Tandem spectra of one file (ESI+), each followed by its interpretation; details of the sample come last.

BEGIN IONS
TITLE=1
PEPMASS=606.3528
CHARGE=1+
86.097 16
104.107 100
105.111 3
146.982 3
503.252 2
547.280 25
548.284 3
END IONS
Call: Precursor loses C3H9N to 547.280. Main product ions: 547.280 C28H45NaO7P+, 104.107 C5H14NO+, 86.097 C5H12N+. Tentatively the lipid LPC 23:5 (C31H54NO7P, [M+Na]+). Estimated probability 0.53. Elutes at 6.0 min.

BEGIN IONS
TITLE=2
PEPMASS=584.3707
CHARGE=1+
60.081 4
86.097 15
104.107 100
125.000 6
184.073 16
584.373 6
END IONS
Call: Best ion formula, uncertain: C31H55NO7P+. Estimated probability 0.78. Elutes at 6.0 min.

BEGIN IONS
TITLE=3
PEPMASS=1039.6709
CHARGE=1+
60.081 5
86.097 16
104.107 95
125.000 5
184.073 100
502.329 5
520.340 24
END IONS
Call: Fragments: 502.329 C26H49NO6P+, 184.073 C5H15NO4P+, 125.000 C2H6O4P+, 104.107 C5H14NO+, 86.097 C5H12N+, 60.081 C3H10N+. Best ion formula, uncertain: C52H101N2O14P2+. Class: Glycerophospholipids. Estimated probability 0.80. Elutes at 6.0 min.

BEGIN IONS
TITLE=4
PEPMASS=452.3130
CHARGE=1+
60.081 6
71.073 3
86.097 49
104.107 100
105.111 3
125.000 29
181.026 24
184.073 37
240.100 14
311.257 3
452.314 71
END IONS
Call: Assigned ions: 240.100 C8H19NO5P+, 184.073 C5H15NO4P+, 181.026 C5H10O5P+, 125.000 C2H6O4P+, 104.107 C5H14NO+, 86.097 C5H12N+. C22H47NO6P+; most likely C22H46NO6P as [M+H]+. No structure assigned. Estimated probability 0.98. Elutes at 5.9 min.

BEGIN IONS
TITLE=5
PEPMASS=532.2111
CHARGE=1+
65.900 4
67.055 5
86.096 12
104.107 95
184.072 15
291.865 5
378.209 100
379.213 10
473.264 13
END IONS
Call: By mass alone: 104.107 C5H14NO+, 86.096 C5H12N+. Tentative formulas, best first: C26H34N3O7S+ 0.19. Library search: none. Elutes at 5.9 min.

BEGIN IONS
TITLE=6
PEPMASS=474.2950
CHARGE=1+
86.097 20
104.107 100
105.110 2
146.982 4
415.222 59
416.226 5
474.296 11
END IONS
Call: Precursor loses C3H9N to 415.222. Assigned ions: 415.222 C19H37NaO6P+, 146.982 C2H5NaO4P+, 104.107 C5H14NO+, 86.097 C5H12N+. Tentatively the lipid LPC O-14:1 (C22H46NO6P, [M+Na]+). Estimated probability 0.65. Elutes at 5.8 min.

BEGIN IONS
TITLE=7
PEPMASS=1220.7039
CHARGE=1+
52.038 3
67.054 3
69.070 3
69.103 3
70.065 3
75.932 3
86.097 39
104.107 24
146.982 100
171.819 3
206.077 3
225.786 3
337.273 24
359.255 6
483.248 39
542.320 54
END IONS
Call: By mass alone: 104.107 C5H14NO+, 86.097 C5H12N+. Formula: undetermined. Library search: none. Elutes at 5.9 min.

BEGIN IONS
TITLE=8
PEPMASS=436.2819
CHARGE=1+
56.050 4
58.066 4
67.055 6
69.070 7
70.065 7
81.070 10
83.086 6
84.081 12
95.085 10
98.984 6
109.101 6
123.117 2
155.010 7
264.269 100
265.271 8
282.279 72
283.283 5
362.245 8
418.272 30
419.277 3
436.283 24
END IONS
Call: Precursor loses H2O to 418.272. Peaks explained: 418.272 C21H41NO5P+, 282.279 C18H36NO+, 264.269 C18H34N+. Likely the lipid LPE O-16:2 (C21H42NO6P, [M+H]+). Estimated probability 0.75. Elutes at 5.9 min.

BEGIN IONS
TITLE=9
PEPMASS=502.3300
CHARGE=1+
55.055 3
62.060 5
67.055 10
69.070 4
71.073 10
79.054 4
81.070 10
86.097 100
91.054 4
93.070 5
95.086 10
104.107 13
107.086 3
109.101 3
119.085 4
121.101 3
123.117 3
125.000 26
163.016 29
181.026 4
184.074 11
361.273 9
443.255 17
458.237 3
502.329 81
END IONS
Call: Peaks explained: 443.255 C23H40O6P+, 184.074 C5H15NO4P+, 163.016 C5H8O4P+, 125.000 C2H6O4P+, 104.107 C5H14NO+, 86.097 C5H12N+. C26H49NO6P+; most likely C26H48NO6P as [M+H]+. No structure assigned. Estimated probability 0.72. Elutes at 6.0 min.

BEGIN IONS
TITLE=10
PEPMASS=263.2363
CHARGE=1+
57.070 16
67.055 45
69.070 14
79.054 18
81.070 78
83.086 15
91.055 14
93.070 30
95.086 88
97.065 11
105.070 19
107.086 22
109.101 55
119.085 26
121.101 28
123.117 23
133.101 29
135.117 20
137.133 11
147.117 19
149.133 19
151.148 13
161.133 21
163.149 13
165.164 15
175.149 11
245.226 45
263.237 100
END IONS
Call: Precursor loses H2O to 245.226. Fragment formulas: 109.101 C8H13+, 95.086 C7H11+, 81.070 C6H9+. The ion is C18H31O+. Estimated probability 1.00. Elutes at 5.8 min.

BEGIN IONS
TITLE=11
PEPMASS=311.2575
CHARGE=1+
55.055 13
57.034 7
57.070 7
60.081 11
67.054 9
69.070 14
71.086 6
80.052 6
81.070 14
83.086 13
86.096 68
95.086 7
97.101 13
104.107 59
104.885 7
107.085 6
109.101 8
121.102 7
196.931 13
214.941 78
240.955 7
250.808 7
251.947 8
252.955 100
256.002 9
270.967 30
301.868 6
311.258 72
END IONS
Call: By mass alone: 104.107 C5H14NO+, 86.096 C5H12N+, 81.070 C6H9+. Formula: undetermined. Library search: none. Elutes at 5.8 min.

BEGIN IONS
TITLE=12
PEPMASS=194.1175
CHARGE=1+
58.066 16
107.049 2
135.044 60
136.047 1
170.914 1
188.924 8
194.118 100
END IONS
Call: Precursor loses C3H9N to 135.044. [M]+ of C11H16NO2; best candidate, uncertain: (4-carboxyphenyl)methyl-trimethylazanium, C[N+](C)(C)Cc1ccc(C(=O)O)cc1. Estimated probability 0.56. Elutes at 5.8 min.
Candidates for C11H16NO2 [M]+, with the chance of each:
- (4-carboxyphenyl)methyl-trimethylazanium, C[N+](C)(C)Cc1ccc(C(=O)O)cc1, p=56%
- (3-carboxyphenyl)methyl-trimethylazanium, C[N+](C)(C)Cc1cccc(C(=O)O)c1, p=6%
- something else, p=38%

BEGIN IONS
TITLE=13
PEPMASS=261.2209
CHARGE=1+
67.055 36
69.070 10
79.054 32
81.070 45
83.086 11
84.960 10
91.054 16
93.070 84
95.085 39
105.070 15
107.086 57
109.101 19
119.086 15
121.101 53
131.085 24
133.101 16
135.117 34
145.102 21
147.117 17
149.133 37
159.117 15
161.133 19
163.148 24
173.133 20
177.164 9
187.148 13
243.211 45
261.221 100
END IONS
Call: Precursor loses H2O to 243.211. Fragments: 107.086 C8H11+, 93.070 C7H9+. Tentatively the lipid FA 18:3 (C18H30O2, [M+H-H2O]+). Estimated probability 0.54. Elutes at 5.8 min.

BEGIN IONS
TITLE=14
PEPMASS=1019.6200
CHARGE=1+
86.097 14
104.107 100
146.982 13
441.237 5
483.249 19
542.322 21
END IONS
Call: By mass alone: 104.107 C5H14NO+, 86.097 C5H12N+. Formula: undetermined. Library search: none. Elutes at 6.0 min.

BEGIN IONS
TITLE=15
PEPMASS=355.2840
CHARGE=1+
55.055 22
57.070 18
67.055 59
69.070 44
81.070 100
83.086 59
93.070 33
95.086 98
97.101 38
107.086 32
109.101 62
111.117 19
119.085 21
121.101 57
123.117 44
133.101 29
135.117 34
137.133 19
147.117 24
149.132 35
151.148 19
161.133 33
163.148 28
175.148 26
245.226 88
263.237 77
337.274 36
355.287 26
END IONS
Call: Precursor loses H2O to 337.274. Assigned ions: 263.237 C18H31O+, 245.226 C18H29+, 95.086 C7H11+, 81.070 C6H9+. C21H39O4+; most likely C21H38O4 as [M+H]+. No structure assigned. Estimated probability 0.97. Elutes at 5.9 min.

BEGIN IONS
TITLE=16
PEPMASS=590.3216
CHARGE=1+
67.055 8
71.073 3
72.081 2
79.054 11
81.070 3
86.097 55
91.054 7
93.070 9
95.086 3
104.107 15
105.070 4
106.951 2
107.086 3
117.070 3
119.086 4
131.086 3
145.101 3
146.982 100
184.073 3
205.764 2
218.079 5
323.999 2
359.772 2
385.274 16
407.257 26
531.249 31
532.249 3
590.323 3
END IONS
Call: Precursor loses C3H9N to 531.249. Fragments: 531.249 C27H41NaO7P+, 146.982 C2H5NaO4P+, 86.097 C5H12N+. Tentatively the lipid LPC 22:6 (C30H50NO7P, [M+Na]+). Estimated probability 0.60. Elutes at 6.0 min.

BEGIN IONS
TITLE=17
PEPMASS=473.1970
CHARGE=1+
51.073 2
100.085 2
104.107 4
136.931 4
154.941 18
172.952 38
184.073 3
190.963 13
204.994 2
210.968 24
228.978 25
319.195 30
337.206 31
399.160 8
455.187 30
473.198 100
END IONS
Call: Precursor loses H2O to 455.187. By mass alone: 104.107 C5H14NO+. Formula: undetermined. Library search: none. Elutes at 6.0 min.

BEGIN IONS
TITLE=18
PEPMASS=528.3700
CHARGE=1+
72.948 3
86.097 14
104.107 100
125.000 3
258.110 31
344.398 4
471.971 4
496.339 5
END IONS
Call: By mass alone: 104.107 C5H14NO+, 86.097 C5H12N+. Formula: undetermined. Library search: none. Elutes at 5.8 min.

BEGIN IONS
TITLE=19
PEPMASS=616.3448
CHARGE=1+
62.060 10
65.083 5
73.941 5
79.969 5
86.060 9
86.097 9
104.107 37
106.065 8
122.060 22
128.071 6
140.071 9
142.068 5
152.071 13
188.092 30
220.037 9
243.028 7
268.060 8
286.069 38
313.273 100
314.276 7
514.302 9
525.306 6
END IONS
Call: Best ion formula, uncertain: C27H55NO12P+. Estimated probability 0.68. Elutes at 6.0 min.
Candidates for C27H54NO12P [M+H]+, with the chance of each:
- CCCCCCCCCCCCCCCC(=O)OCC(O)COP(=O)(O)OCCNCC1(O)OCC(O)C(O)C1O, p=13%
- CCCCCCCCCCCCCCCC(=O)OC(CO)COP(=O)(O)OCCNCC1(O)OCC(O)C(O)C1O, p=6%
- something else, p=81%

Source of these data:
Organism: Mus musculus
Acquired on: Q Exactive
Sample metadata: extract: methanol-water (1:1); material: stomach; method: reverse phase C18, positive ESI, Q Exactive
Title: ABX 3D Mouse Plates 1-16
